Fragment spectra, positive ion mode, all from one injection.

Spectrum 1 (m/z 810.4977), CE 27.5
[m/z 70.0658 ab 1000 label C4H8N+ / m/z 648.4456 ab 929 / m/z 810.5010 ab 555 label precursor / m/z 342.2425 ab 123 label C22H32NO2+ / m/z 67.0550 ab 122 label C5H7+ / m/z 388.2325 ab 122 label C19H34NO7+ / m/z 296.1850 ab 114 label C16H26NO4+ / m/z 79.0548 ab 100 label C6H7+ / m/z 314.1953 ab 98 label C16H28NO5+ / m/z 649.4487 ab 98 / m/z 254.1747 ab 96 label C14H24NO3+ / m/z 96.0812 ab 94 label C6H10N+ / m/z 81.0704 ab 93 label C6H9+ / m/z 93.0702 ab 82 label C7H9+ / m/z 236.1643 ab 62 label C14H22NO2+ / m/z 128.0706 ab 60 label C6H10NO2+ / m/z 95.0857 ab 56 label C7H11+ / m/z 588.4218 ab 55]
Call: Tentative composition C43H72NO13+. (p = 0.63).

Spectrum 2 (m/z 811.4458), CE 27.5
[m/z 85.0289 ab 1000 label C4H5O2+ / m/z 427.3200 ab 350 label C28H43O3+ / m/z 97.0287 ab 324 label C5H5O2+ / m/z 487.3416 ab 315 label C30H47O5+ / m/z 69.0342 ab 281 label C4H5O+ / m/z 145.0493 ab 280 label C6H9O4+ / m/z 127.0389 ab 257 label C6H7O3+ / m/z 409.3098 ab 207 label C28H41O2+ / m/z 223.1480 ab 168 label C17H19+ / m/z 95.0860 ab 165 label C7H11+ / m/z 145.1012 ab 155 label C11H13+ / m/z 391.2987 ab 143 label C28H39O+ / m/z 107.0857 ab 116 label C8H11+ / m/z 81.0341 ab 112 label C5H5O+ / m/z 109.0285 ab 98 label C6H5O2+ / m/z 105.0702 ab 92 label C8H9+ / m/z 119.0856 ab 82 label C9H11+ / m/z 93.0703 ab 80 label C7H9+]
Call: Tentative composition C42H67O15+. (p = 0.85).

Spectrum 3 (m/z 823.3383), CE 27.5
[m/z 506.1909 ab 1000 label C27H28N3O7+ / m/z 538.2175 ab 890 label C28H32N3O8+ / m/z 166.0861 ab 822 label C9H12NO2+ / m/z 204.0652 ab 656 label C11H10NO3+ / m/z 172.0391 ab 620 label C10H6NO2+ / m/z 138.0911 ab 463 label C8H12NO+ / m/z 611.2499 ab 385 / m/z 357.1442 ab 318 label C19H21N2O5+ / m/z 110.0966 ab 294 label C7H12N+ / m/z 325.1176 ab 293 label C18H17N2O4+ / m/z 190.0497 ab 244 label C10H8NO3+ / m/z 353.1128 ab 200 label C19H17N2O5+ / m/z 293.0908 ab 198 label C14H15NO6+• / m/z 265.0972 ab 195 label C16H13N2O2+ / m/z 120.0808 ab 194 label C8H10N+ / m/z 96.0811 ab 188 label C6H10N+ / m/z 108.0812 ab 186 label C7H10N+ / m/z 341.1123 ab 166 label C18H17N2O5+]
Call: C41H51N4O14+; most likely C41H50N4O14 as [M+H]+. No structure assigned. Likely class: Tetrapyrroles and derivatives. (p = 0.85).

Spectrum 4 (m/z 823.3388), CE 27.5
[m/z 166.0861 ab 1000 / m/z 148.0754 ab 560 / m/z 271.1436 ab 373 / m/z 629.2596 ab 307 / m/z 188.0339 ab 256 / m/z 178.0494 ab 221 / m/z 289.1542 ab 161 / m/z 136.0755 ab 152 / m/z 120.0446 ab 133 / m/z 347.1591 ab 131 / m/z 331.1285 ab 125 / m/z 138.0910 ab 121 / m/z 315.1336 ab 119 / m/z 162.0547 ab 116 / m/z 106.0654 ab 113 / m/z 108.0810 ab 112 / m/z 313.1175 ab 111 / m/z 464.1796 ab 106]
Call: Low-mass fragments fit 108.0810 C7H10N+, 106.0654 C7H8N+.

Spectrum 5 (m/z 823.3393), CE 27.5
[m/z 656.2808 ab 1000 label C33H42N3O11+ / m/z 299.1386 ab 849 label C17H19N2O3+ / m/z 146.0600 ab 520 label C9H8NO+ / m/z 166.0862 ab 452 label C9H12NO2+ / m/z 585.2692 ab 386 / m/z 522.2240 ab 282 label C28H32N3O7+ / m/z 309.1236 ab 277 label C18H17N2O3+ / m/z 520.2077 ab 252 label C28H30N3O7+ / m/z 432.1918 ab 250 label C25H26N3O4+ / m/z 138.0910 ab 242 label C8H12NO+ / m/z 387.1531 ab 241 / m/z 136.0757 ab 220 label C8H10NO+ / m/z 287.1379 ab 218 label C13H21NO6+• / m/z 508.2066 ab 214 label C27H30N3O7+ / m/z 248.0921 ab 213 label C13H14NO4+ / m/z 682.2597 ab 207 label C34H40N3O12+ / m/z 355.1296 ab 202 label C19H19N2O5+ / m/z 137.0596 ab 199 label C8H9O2+]
Call: Tentative composition C41H51N4O14+. Likely class: Tetrapyrroles and derivatives. (p = 0.58).

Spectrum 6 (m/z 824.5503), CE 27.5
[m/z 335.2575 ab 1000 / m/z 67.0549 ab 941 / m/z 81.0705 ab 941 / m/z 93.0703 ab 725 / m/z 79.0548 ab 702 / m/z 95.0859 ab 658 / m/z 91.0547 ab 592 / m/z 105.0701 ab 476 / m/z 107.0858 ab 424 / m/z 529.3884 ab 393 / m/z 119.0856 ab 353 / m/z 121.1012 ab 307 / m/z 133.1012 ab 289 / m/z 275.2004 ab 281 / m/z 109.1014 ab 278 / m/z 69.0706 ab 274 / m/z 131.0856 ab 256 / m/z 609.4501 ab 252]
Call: Low-mass fragments fit 133.1012 C10H13+, 131.0856 C10H11+, 121.1012 C9H13+, 119.0856 C9H11+, 109.1014 C8H13+, 107.0858 C8H11+, 105.0701 C8H9+, 95.0859 C7H11+, 93.0703 C7H9+, 91.0547 C7H7+, 81.0705 C6H9+, 79.0548 C6H7+, 69.0706 C5H9+, 67.0549 C5H7+.

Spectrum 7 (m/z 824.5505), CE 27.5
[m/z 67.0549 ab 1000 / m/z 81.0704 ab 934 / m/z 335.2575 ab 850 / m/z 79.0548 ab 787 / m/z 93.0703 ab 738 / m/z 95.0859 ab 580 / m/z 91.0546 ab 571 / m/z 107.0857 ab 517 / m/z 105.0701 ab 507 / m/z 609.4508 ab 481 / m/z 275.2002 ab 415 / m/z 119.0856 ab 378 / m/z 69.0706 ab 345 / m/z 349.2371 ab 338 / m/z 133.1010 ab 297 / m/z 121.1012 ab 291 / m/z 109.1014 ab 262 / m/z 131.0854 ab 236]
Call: Low-mass fragments fit 133.1010 C10H13+, 131.0854 C10H11+, 121.1012 C9H13+, 119.0856 C9H11+, 109.1014 C8H13+, 107.0857 C8H11+, 105.0701 C8H9+, 95.0859 C7H11+, 93.0703 C7H9+, 91.0546 C7H7+, 81.0704 C6H9+, 79.0548 C6H7+, 69.0706 C5H9+, 67.0549 C5H7+.

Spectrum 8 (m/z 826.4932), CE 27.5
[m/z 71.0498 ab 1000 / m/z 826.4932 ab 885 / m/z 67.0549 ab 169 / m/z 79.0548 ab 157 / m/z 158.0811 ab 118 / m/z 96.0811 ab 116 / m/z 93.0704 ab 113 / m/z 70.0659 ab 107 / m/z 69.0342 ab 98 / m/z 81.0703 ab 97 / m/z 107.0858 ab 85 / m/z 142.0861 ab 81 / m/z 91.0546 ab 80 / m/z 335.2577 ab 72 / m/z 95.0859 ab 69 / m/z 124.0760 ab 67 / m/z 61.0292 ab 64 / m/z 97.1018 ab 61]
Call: Low-mass fragments fit 124.0760 C7H10NO+, 107.0858 C8H11+, 97.1018 C7H13+, 96.0811 C6H10N+, 95.0859 C7H11+, 93.0704 C7H9+, 91.0546 C7H7+, 81.0703 C6H9+, 79.0548 C6H7+, 71.0498 C4H7O+, 70.0659 C4H8N+, 69.0342 C4H5O+, 67.0549 C5H7+, 61.0292 C2H5O2+.

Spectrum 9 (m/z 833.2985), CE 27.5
[m/z 833.2965 ab 1000 label precursor / m/z 205.0469 ab 570 label C9H10NaO4+ / m/z 429.1514 ab 97 label C21H26NaO8+ / m/z 218.0546 ab 94 label C10H11NaO4+• / m/z 232.0704 ab 82 label C11H13NaO4+• / m/z 415.1356 ab 67 label C20H24NaO8+ / m/z 423.1406 ab 53 label C22H24NaO7+ / m/z 636.2177 ab 29 / m/z 410.1331 ab 23 / m/z 249.0727 ab 14 / m/z 219.0619 ab 13 / m/z 395.1092 ab 13 / m/z 206.0501 ab 12 / m/z 392.1239 ab 12 / m/z 203.0312 ab 10 / m/z 175.0364 ab 8 / m/z 427.1376 ab 8 / m/z 430.1546 ab 7]
Call: C42H50NaO16+; most likely C42H50O16 as [M+Na]+. No structure assigned. (p = 0.80).
Chance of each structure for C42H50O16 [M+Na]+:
COc1cc(C(O)C(CO)Oc2c(OC)cc(C(O)C(CO)Oc3c(OC)cc(C4Oc5c(OC)cc(C=CCO)cc5C4CO)cc3OC)cc2OC)ccc1O, p=50%
COc1cc(C(O)C(CO)Oc2c(OC)cc(C3OCC4C(c5cc(OC)c(OC(CO)C(O)c6ccc(O)c(OC)c6)c(OC)c5)OCC34)cc2OC)ccc1O, p=5%
Phyllostadimer A, COc1cc(C(O)C2COC(c3cc(OC)c(O)c(OC)c3)C(C3COC(C(O)c4ccc(O)c(OC)c4)COC3c3cc(OC)c(O)c(OC)c3)CO2)ccc1O, p=4%
COc1cc(C(O)C(CO)Oc2c(OC)cc(C3OCC4C(c5cc(OC)c(OC(CO)C(O)c6cccc(O)c6OC)c(OC)c5)OCC34)cc2OC)ccc1O, p=4%
none of these, p=37%

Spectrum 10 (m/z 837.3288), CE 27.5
[m/z 837.3281 ab 1000 label precursor / m/z 189.0519 ab 921 label C9H10NaO3+ / m/z 457.1827 ab 246 label C23H30NaO8+ / m/z 175.0365 ab 69 label C8H8NaO3+ / m/z 625.2247 ab 54 label C31H38NaO12+ / m/z 443.1688 ab 42 / m/z 640.2505 ab 42 / m/z 444.1756 ab 31 / m/z 137.0594 ab 30 / m/z 471.1996 ab 29 / m/z 190.0574 ab 28 / m/z 429.1526 ab 24 / m/z 439.1727 ab 22 / m/z 386.1347 ab 21 / m/z 167.0698 ab 17 / m/z 428.1407 ab 16 / m/z 220.0703 ab 15 / m/z 151.0751 ab 14]
Call: C42H54NaO16+; most likely C42H54O16 as [M+Na]+. No structure assigned. (p = 0.81).

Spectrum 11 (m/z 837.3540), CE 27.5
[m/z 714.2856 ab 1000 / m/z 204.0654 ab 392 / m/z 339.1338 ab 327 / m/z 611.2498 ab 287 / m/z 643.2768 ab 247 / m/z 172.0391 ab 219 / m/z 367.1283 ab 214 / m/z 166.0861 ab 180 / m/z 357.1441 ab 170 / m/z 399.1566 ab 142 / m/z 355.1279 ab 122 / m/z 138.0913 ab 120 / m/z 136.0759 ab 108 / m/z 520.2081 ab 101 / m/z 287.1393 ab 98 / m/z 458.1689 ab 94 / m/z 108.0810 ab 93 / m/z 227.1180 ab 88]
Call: Low-mass fragments fit 136.0759 C8H10NO+, 108.0810 C7H10N+.

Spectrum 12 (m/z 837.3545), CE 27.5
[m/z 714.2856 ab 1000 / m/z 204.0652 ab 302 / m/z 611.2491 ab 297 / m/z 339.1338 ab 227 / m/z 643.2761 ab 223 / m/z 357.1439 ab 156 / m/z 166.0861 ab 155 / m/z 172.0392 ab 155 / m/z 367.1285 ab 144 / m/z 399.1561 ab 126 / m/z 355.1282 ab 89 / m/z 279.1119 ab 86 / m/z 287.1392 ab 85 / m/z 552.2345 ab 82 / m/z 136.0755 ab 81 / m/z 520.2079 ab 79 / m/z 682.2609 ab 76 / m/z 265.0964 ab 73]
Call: Unknown.

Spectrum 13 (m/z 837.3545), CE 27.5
[m/z 611.2490 ab 1000 / m/z 682.2592 ab 880 label C34H40N3O12+ / m/z 204.0654 ab 379 label C11H10NO3+ / m/z 773.3035 ab 331 label C40H45N4O12+ / m/z 166.0861 ab 330 label C9H12NO2+ / m/z 339.1337 ab 302 label C19H19N2O4+ / m/z 367.1291 ab 287 label C20H19N2O5+ / m/z 458.1712 ab 279 label C26H24N3O5+ / m/z 325.1187 ab 242 label C18H17N2O4+ / m/z 399.1568 ab 232 label C21H23N2O6+ / m/z 643.2758 ab 222 / m/z 138.0913 ab 212 label C8H12NO+ / m/z 398.1489 ab 207 label C24H20N3O3+ / m/z 172.0394 ab 201 label C10H6NO2+ / m/z 683.2656 ab 200 / m/z 136.0754 ab 197 label C8H10NO+ / m/z 269.1286 ab 194 label C16H17N2O2+ / m/z 357.1452 ab 189 label C19H21N2O5+]
Call: C42H53N4O14+; most likely C42H52N4O14 as [M+H]+. No structure assigned. Likely class: Tetrapyrroles and derivatives. (p = 0.89).

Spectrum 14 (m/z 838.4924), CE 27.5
[m/z 641.4032 ab 1000 label C38H57O8+ / m/z 335.2576 ab 838 label C21H35O3+ / m/z 381.1889 ab 655 / m/z 67.0550 ab 517 label C5H7+ / m/z 81.0705 ab 493 label C6H9+ / m/z 79.0548 ab 436 label C6H7+ / m/z 93.0703 ab 391 label C7H9+ / m/z 95.0860 ab 303 label C7H11+ / m/z 91.0547 ab 299 label C7H7+ / m/z 271.1330 ab 239 label C17H19O3+ / m/z 289.1794 ab 221 label C18H25O3+ / m/z 105.0702 ab 219 label C8H9+ / m/z 107.0859 ab 217 label C8H11+ / m/z 263.1273 ab 176 label C15H19O4+ / m/z 173.0596 ab 171 label C11H9O2+ / m/z 117.0702 ab 161 label C9H9+ / m/z 119.0856 ab 160 label C9H11+ / m/z 131.0859 ab 156 label C10H11+]
Call: Tentative composition C44H72NO14+. (p = 0.76).

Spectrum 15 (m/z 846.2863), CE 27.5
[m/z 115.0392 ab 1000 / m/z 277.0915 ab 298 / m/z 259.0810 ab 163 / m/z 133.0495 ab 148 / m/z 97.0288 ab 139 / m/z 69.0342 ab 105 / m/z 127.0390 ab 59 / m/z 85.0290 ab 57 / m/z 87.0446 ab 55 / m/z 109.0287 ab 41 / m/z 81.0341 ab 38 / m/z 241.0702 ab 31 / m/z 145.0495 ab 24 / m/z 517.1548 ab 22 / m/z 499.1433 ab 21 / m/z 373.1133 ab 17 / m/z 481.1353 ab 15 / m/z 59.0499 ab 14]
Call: Low-mass fragments fit 127.0390 C6H7O3+, 115.0392 C5H7O3+, 97.0288 C5H5O2+, 87.0446 C4H7O2+, 85.0290 C4H5O2+, 69.0342 C4H5O+.

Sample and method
Study organism: Clematis chinensis
Mass spectrometer: Q Exactive
Project: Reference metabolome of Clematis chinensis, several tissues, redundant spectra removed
